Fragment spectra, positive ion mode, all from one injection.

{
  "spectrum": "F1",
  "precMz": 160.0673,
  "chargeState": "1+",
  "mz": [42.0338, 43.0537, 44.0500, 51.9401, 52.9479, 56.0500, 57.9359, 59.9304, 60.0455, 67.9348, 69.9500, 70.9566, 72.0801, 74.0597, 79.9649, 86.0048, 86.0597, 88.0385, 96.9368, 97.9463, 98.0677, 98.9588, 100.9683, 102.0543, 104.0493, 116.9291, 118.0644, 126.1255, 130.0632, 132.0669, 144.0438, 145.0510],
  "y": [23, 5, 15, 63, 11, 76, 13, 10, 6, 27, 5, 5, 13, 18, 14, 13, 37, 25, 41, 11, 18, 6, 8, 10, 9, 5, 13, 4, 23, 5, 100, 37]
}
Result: Low-mass fragments fit 86.0597 C4H8NO+.

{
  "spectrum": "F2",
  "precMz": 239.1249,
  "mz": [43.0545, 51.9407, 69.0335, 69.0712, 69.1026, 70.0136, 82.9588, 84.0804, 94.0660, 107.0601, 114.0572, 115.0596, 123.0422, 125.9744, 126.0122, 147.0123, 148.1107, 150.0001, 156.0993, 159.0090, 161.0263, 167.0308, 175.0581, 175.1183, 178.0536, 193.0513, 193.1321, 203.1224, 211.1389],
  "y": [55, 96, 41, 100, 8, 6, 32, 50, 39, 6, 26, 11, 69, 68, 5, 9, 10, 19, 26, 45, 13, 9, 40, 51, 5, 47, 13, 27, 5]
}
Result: Low-mass fragments fit 84.0804 C5H10N+, 43.0545 C3H7+. Often a marker: 84.0804 (lysine or pipecolate immonium); isomers are possible.

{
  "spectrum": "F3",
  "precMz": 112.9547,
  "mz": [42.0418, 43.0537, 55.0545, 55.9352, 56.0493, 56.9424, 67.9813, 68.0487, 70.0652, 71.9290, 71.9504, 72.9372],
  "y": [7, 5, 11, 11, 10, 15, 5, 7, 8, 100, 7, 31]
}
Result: Likely inorganic or metal-containing ion.

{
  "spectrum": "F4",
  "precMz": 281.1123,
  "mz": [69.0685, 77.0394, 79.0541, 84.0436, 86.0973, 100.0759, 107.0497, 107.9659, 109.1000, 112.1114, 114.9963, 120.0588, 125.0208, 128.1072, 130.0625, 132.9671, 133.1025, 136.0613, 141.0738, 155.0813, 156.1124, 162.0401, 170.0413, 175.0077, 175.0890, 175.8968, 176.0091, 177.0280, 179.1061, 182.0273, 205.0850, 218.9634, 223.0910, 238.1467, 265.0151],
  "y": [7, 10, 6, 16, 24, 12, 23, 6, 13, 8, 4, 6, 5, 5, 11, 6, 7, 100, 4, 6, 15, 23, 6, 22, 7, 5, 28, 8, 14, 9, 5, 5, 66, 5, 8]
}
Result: Low-mass fragments fit 112.1114 C7H14N+, 107.0497 C7H7O+, 86.0973 C5H12N+, 79.0541 C6H7+, 77.0394 C6H5+, 69.0685 C5H9+. Often a marker: 86.0973 (leucine or isoleucine immonium); isomers are possible.

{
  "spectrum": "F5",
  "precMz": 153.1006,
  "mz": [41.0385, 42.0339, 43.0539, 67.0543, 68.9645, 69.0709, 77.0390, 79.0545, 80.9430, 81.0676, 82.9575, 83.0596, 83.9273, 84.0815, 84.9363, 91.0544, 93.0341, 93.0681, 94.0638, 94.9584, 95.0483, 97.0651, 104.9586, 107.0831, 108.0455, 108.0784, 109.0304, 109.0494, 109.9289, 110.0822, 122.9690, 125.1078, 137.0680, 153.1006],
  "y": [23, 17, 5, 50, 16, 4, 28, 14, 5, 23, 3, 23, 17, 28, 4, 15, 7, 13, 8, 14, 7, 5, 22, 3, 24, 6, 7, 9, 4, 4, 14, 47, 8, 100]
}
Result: Precursor loses CH3NO to 108.0784. Low-mass fragments fit 91.0544 C7H7+, 84.0815 C5H10N+, 79.0545 C6H7+, 69.0709 C5H9+, 67.0543 C5H7+, 43.0539 C3H7+, 42.0339 C2H4N+, 41.0385 C3H5+. Often a marker: 91.0544 (benzyl or tropylium), 84.0815 (lysine or pipecolate immonium); isomers are possible.

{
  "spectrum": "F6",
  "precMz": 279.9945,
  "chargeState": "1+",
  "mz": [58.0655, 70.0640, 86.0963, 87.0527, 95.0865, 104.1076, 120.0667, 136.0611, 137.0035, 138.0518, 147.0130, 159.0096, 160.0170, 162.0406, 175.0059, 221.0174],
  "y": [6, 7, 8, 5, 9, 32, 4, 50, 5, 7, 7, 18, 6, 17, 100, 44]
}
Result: Low-mass fragments fit 70.0640 C4H8N+, 58.0655 C3H8N+.

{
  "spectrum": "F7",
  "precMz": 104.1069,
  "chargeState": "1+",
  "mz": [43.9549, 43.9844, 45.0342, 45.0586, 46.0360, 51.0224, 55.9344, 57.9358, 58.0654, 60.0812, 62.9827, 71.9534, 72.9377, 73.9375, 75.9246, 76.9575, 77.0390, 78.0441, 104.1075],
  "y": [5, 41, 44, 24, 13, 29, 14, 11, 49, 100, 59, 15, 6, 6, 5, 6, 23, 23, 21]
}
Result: Likely Choline, C[N+](C)(C)CCO (C5H14NO, [M]+).

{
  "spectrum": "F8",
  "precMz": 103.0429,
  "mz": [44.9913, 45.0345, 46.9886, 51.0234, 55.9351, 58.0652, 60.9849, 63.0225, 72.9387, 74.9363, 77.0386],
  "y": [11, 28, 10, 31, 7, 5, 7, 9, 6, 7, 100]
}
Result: Low-mass fragments fit 63.0225 C5H3+.

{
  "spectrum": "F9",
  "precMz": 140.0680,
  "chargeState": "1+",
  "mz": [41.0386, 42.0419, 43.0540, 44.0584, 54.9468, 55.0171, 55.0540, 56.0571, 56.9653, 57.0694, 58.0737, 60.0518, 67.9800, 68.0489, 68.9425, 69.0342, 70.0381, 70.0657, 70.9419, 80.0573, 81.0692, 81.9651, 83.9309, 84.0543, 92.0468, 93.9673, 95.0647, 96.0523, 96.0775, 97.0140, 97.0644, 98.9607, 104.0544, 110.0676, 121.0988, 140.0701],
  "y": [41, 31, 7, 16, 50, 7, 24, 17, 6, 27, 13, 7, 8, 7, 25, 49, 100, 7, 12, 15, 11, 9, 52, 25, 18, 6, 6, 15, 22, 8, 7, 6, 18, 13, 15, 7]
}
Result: Precursor loses CO2 to 96.0775. Low-mass fragments fit 84.0543 C3H6N3+, 70.0657 C4H8N+, 57.0694 C4H9+, 55.0540 C4H7+, 55.0171 C3H3O+, 43.0540 C3H7+, 41.0386 C3H5+.

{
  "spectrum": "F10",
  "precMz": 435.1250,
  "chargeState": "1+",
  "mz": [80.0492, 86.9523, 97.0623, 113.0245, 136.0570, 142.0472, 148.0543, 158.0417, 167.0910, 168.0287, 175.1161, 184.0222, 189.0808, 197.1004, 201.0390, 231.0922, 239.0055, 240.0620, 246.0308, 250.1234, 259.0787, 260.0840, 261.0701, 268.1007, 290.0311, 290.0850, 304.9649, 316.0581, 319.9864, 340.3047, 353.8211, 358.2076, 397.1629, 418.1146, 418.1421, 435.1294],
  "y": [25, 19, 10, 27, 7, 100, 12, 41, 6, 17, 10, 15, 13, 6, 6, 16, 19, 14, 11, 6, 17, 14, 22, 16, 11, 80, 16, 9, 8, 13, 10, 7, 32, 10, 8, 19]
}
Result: Likely N6-Threonylcarbamoyladenosine, CC(O)C(NC(=O)Nc1ncnc2c1ncn2C1OC(CO)C(O)C1O)C(=O)O (C15H20N6O8, [M+Na]+).
Peak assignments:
- 80.0492: C5H6N+
- 97.0623: C4H10NaO+
- 142.0472: C4H9NNaO3+
- 231.0922: C4H15N4O7+
- 316.0581: C14H10N3O6+
Ranked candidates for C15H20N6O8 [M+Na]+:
- 0.83 N6-Threonylcarbamoyladenosine, CC(O)C(NC(=O)Nc1ncnc2c1ncn2C1OC(CO)C(O)C1O)C(=O)O
- 0.17 not listed

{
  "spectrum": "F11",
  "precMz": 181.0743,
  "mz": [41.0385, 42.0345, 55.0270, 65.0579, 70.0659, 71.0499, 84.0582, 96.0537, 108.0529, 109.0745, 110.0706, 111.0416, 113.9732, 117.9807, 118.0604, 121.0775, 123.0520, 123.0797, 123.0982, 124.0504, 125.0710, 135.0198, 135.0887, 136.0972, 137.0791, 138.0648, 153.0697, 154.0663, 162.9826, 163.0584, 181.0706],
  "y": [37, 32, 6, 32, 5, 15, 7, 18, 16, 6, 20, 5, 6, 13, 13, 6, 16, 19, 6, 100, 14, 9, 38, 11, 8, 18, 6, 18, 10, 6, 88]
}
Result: Low-mass fragments fit 71.0499 C4H7O+, 70.0659 C4H8N+, 42.0345 C2H4N+, 41.0385 C3H5+.

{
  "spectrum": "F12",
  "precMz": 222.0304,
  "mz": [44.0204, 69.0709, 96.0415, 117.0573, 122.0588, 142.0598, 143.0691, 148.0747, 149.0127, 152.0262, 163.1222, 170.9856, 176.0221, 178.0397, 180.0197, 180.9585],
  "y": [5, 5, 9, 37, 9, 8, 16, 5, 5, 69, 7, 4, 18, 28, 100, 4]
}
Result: Tentative formulas, best first: C11H9ClNO2+ (46% of fragment height). Precursor loses C2H2O to 180.0197, CO2 to 178.0397.

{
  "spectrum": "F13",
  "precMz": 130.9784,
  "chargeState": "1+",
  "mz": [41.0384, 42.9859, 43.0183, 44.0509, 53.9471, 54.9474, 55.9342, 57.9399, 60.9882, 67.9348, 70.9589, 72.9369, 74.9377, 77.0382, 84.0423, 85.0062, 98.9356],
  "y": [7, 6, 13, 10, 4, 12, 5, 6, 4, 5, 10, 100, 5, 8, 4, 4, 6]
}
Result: Low-mass fragments fit 43.0183 C2H3O+.

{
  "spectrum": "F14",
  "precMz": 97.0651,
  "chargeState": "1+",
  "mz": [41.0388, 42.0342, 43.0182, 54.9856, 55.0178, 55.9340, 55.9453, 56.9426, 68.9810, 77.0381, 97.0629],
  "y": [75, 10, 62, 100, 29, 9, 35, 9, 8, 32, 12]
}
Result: Ion formula C6H9O+; adduct and structure open.

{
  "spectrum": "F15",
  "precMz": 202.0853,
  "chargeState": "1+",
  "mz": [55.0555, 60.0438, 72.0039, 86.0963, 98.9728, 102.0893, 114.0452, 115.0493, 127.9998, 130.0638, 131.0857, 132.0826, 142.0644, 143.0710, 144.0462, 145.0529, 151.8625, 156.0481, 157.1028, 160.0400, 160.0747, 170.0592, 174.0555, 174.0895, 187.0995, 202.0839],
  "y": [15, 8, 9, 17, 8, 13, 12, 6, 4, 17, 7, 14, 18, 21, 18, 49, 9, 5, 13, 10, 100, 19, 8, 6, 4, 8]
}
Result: Best ion formula, uncertain: C12H12NO2+.
Peak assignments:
- 60.0438: C2H6NO+
- 130.0638: C9H8N+ loss of C3H4O2
- 131.0857: C10H11+ loss of C2HNO2
- 142.0644: C10H8N+ loss of C2H4O2
- 160.0400: C9H6NO2+ loss of C3H6
- 160.0747: C10H10NO+ loss of C2H2O
- 170.0592: C11H8NO+ loss of CH4O
- 174.0555: C10H8NO2+ loss of C2H4
- 202.0839: precursor

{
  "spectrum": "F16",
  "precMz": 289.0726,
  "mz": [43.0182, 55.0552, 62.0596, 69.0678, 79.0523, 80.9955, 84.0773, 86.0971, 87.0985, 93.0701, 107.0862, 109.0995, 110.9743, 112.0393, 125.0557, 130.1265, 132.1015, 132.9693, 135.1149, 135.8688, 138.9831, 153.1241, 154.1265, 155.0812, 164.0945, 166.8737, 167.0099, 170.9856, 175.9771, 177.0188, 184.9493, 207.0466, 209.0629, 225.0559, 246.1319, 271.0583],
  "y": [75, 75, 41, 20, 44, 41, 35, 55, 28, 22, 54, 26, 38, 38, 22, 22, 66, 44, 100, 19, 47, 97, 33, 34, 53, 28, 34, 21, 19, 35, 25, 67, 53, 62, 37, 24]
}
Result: Precursor loses CH2O2 + H2O to 225.0559. Low-mass fragments fit 107.0862 C8H11+, 93.0701 C7H9+, 86.0971 C5H12N+, 62.0596 C2H8NO+, 55.0552 C4H7+, 43.0182 C2H3O+. Often a marker: 86.0971 (leucine or isoleucine immonium); isomers are possible.

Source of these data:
Species: Homo sapiens
MS platform: 6545 Q-TOF LC/MS
Project: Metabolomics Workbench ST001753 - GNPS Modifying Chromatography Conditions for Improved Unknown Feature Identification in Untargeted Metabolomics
Keywords: GNPS
